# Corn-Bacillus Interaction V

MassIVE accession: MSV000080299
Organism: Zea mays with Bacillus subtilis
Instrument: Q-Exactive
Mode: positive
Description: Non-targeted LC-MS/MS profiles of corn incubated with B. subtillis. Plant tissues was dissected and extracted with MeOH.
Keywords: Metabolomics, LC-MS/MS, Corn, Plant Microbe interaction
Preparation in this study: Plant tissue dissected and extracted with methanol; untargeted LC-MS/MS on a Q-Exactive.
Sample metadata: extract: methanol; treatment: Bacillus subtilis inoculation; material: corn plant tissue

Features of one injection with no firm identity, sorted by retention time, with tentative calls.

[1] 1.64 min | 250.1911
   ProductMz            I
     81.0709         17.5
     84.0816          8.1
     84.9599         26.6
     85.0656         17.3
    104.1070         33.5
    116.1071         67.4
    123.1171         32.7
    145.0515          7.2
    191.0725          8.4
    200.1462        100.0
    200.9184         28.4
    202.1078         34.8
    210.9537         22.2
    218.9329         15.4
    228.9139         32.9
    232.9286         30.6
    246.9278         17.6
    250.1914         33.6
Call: Low-mass fragments fit 123.1171 C9H15+, 104.1070 C5H14NO+, 85.0656 C5H9O+, 84.0816 C5H10N+, 81.0709 C6H9+. Often a marker: 104.1070 (choline); isomers are possible.

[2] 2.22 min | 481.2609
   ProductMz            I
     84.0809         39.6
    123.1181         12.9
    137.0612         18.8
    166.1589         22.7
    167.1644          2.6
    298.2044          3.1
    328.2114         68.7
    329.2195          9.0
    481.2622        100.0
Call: Low-mass fragments fit 166.1589 C11H20N+, 123.1181 C9H15+, 84.0809 C5H10N+. Often a marker: 84.0809 (lysine or pipecolate immonium); isomers are possible.

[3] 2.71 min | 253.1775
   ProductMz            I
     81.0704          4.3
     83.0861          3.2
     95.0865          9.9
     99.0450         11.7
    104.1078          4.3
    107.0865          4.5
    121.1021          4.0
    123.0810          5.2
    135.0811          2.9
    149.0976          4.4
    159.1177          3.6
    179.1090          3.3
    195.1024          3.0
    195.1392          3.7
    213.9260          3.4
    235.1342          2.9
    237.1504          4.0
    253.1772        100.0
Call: Low-mass fragments fit 104.1078 C5H14NO+, 83.0861 C6H11+. Often a marker: 104.1078 (choline); isomers are possible.

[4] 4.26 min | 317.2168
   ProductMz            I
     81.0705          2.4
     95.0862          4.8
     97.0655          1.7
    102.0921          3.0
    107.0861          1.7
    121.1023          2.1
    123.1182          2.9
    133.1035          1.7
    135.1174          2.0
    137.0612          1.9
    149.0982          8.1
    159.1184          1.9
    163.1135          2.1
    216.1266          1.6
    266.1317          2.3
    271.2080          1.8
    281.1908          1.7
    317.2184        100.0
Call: Low-mass fragments fit 123.1182 C9H15+, 107.0861 C8H11+, 95.0862 C7H11+, 81.0705 C6H9+.

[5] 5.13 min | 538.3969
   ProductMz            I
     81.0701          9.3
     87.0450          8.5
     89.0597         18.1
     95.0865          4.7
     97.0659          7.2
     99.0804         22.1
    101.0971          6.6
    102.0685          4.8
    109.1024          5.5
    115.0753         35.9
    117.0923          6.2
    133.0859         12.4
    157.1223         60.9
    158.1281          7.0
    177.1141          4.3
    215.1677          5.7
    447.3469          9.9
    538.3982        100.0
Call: Low-mass fragments fit 117.0923 C6H13O2+, 109.1024 C8H13+, 101.0971 C6H13O+, 97.0659 C6H9O+, 95.0865 C7H11+, 89.0597 C4H9O2+, 87.0450 C4H7O2+, 81.0701 C6H9+. Often a marker: 89.0597 (polyethylene glycol unit); isomers are possible.

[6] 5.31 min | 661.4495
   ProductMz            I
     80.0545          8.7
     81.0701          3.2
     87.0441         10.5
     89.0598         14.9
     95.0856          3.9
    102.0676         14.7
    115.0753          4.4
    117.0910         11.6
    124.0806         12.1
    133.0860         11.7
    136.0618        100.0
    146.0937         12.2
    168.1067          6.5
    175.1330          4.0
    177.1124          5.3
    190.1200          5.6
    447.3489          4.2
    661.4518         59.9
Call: Ion formula C33H66NaO11+; adduct and structure open. Another ion of the same compound would help confirm this.

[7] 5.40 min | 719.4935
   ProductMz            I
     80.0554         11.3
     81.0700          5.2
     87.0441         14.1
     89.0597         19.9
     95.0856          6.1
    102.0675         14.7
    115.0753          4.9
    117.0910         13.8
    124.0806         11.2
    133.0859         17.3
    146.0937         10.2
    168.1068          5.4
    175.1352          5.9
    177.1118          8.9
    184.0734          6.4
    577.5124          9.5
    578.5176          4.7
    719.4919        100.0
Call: Low-mass fragments fit 95.0856 C7H11+, 89.0597 C4H9O2+, 87.0441 C4H7O2+, 81.0700 C6H9+. Often a marker: 89.0597 (polyethylene glycol unit); isomers are possible.

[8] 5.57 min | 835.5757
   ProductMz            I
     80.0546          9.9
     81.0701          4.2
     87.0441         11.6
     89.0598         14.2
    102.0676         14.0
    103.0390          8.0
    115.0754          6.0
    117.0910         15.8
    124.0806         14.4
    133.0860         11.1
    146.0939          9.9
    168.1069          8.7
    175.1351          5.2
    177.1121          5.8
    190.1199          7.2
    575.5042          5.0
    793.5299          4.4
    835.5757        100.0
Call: Precursor loses C3H6 to 793.5299. Low-mass fragments fit 103.0390 C4H7O3+, 89.0598 C4H9O2+, 87.0441 C4H7O2+, 81.0701 C6H9+. Often a marker: 89.0598 (polyethylene glycol unit); isomers are possible.

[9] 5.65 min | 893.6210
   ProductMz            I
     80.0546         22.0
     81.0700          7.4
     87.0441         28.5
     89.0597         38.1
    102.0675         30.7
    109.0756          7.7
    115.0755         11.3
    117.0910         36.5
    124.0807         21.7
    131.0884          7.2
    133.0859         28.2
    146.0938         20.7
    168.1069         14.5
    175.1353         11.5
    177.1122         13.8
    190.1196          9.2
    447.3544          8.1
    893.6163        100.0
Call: Low-mass fragments fit 89.0597 C4H9O2+, 87.0441 C4H7O2+, 81.0700 C6H9+. Often a marker: 89.0597 (polyethylene glycol unit); isomers are possible.

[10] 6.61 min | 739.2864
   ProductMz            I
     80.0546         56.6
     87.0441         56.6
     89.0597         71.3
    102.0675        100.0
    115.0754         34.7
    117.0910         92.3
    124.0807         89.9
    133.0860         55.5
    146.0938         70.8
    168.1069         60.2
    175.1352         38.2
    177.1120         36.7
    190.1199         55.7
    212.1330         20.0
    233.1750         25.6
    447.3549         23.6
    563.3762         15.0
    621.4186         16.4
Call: Low-mass fragments fit 89.0597 C4H9O2+, 87.0441 C4H7O2+. Often a marker: 89.0597 (polyethylene glycol unit); isomers are possible.
